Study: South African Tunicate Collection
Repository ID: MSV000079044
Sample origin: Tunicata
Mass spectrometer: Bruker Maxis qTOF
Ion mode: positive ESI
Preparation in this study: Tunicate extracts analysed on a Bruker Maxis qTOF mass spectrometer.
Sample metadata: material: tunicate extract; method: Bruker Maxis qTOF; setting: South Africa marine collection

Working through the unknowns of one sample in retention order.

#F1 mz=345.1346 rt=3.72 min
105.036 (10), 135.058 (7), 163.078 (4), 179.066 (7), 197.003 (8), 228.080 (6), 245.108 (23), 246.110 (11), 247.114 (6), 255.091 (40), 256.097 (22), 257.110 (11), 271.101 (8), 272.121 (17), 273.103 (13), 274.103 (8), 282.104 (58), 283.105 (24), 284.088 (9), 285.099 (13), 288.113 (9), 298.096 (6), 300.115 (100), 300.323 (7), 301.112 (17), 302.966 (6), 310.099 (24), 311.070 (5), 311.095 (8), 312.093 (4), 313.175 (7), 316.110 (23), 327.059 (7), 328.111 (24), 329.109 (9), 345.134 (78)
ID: Ion C20H17N4O2+, likely [M+H]+ of C20H16N4O2; structure open. (p = 0.90).
Peak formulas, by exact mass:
  m/z 228.080 C17H10N+ (loss of C3H7N3O2)
  m/z 245.108 C17H13N2+ (loss of C3H4N2O2)
  m/z 255.091 C18H11N2+ (loss of C2H6N2O2)
  m/z 273.103 C18H13N2O+ (loss of C2H4N2O)
  m/z 282.104 C19H12N3+ (loss of CH5NO2)
  m/z 288.113 C18H14N3O+ (loss of C2H3NO)
  m/z 298.096 C19H12N3O+ (loss of CH5NO)
  m/z 300.115 C19H14N3O+ (loss of CH3NO)
  m/z 310.099 C20H12N3O+ (loss of H2O + NH3)
  m/z 311.095 C19H11N4O+ (loss of CH6O)
  m/z 316.110 C19H14N3O2+ (loss of CH3N)
  m/z 328.111 C20H14N3O2+ (loss of NH3)
  m/z 345.134 precursor

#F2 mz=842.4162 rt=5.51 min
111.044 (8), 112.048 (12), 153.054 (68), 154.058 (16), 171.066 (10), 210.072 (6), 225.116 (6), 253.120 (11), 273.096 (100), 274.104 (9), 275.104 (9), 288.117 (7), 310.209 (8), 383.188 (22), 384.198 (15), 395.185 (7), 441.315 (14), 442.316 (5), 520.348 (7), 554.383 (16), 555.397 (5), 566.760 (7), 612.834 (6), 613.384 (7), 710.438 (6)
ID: Tentative composition C41H64NO17+. (p = 0.65).
Peak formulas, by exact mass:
  m/z 111.044 C6H7O2+
  m/z 153.054 C8H9O3+
  m/z 171.066 C8H11O4+
  m/z 273.096 C12H17O7+
  m/z 384.198 C26H26NO2+
  m/z 395.185 C24H27O5+
  m/z 441.315 C32H41O+
  m/z 520.348 C26H50NO9+
  m/z 554.383 C34H52NO5+

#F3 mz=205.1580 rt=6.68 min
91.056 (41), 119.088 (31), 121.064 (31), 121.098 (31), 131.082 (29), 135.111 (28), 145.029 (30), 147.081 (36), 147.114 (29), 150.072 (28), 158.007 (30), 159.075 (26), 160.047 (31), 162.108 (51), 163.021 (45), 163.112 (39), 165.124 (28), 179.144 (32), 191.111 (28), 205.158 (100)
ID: Ion C14H21O+, likely [M+H]+ of C14H20O; structure open. Some main peaks are unassigned, so the spectrum may be mixed.

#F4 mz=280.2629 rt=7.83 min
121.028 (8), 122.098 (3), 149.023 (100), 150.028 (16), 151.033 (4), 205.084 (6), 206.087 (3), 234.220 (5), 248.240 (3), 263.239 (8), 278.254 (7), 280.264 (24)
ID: Tentative composition C18H34NO+. A better scan would help confirm this. Some main peaks are unassigned, so the spectrum may be mixed.

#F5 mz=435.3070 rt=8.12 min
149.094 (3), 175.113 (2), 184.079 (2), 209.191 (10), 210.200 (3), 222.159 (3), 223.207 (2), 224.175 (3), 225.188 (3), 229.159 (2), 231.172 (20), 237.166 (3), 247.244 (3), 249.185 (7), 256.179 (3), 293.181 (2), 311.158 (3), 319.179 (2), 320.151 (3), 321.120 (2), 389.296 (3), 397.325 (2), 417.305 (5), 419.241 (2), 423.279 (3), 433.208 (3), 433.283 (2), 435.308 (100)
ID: Formula candidates: C24H44NaO5+ (score 0.19, explains 55%).

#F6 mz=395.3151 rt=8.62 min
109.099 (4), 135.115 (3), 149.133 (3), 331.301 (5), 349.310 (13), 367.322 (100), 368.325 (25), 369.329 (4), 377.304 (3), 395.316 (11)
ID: Tentative composition C24H43O4+. (p = 0.65).
Peak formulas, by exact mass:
  m/z 331.301 C23H39O+ (loss of CH2O2 + H2O)
  m/z 349.310 C23H41O2+ (loss of CH2O2)
  m/z 367.322 C23H43O3+ (loss of CO)
  m/z 395.316 precursor

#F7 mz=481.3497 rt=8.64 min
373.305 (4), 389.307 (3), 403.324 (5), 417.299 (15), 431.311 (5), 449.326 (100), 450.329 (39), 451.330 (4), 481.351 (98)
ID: Mass differences fit CH4O to 449.326.

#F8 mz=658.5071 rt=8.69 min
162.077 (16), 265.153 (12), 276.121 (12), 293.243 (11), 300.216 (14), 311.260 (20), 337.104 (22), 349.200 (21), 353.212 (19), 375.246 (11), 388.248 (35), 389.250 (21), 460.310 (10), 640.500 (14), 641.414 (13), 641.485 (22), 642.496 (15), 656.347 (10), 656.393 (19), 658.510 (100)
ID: Tentative composition C33H72NO11+. The call may need more than this one scan.

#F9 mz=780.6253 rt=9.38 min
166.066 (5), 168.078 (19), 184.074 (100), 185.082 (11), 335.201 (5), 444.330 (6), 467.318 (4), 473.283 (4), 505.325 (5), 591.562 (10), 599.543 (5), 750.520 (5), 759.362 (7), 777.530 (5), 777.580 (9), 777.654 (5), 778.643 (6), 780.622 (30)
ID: Tentative composition C42H88N2O8P+. The selected precursor is its M+1 isotope peak. (p = 0.61)

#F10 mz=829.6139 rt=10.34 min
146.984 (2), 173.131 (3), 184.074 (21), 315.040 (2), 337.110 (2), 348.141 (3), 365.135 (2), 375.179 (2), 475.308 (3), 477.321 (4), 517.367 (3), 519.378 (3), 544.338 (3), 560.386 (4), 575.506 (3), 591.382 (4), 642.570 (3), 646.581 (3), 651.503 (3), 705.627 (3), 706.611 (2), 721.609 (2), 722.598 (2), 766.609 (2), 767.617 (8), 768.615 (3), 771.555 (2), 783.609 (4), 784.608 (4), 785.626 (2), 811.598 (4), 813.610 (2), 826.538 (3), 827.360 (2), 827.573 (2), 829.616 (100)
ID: Mass differences fit CO2 to 785.626, CH2O2 to 783.609.

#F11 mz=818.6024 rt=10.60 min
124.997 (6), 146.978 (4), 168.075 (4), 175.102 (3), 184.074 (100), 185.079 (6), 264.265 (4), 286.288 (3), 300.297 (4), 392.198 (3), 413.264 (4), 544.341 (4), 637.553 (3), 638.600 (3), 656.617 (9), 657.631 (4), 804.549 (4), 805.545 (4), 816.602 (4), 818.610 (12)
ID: Probably PC O-40:7, C48H84NO7P, as [M+H]+. (p = 0.75).
Peak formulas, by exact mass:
  m/z 184.074 C5H15NO4P+
  m/z 818.610 precursor

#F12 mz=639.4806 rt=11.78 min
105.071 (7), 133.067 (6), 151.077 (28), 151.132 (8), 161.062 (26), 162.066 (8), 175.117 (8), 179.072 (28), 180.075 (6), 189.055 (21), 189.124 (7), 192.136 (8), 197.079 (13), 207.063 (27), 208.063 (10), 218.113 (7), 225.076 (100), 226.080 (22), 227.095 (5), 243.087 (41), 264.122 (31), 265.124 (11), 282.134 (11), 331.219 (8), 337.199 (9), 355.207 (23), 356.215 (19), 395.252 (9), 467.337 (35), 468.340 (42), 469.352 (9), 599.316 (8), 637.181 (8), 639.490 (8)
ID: Small ions: 151.077 C9H11O2+, 105.071 C8H9+.

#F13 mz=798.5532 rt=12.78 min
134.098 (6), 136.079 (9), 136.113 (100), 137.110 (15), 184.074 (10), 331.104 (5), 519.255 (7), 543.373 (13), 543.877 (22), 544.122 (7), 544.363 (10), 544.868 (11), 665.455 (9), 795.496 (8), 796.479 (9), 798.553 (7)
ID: Small ions: 136.113 C9H14N+, 134.098 C9H12N+.

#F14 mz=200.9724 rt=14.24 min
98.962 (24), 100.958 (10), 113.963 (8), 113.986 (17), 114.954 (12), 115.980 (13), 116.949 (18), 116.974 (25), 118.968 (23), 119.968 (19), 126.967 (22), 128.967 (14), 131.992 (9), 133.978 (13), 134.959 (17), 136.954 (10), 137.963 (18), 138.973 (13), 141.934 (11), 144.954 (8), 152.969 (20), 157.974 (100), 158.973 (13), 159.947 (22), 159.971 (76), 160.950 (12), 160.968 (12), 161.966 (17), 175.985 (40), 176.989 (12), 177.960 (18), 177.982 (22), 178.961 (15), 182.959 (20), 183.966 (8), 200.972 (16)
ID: Likely inorganic or metal-containing ion. (p = 0.80)
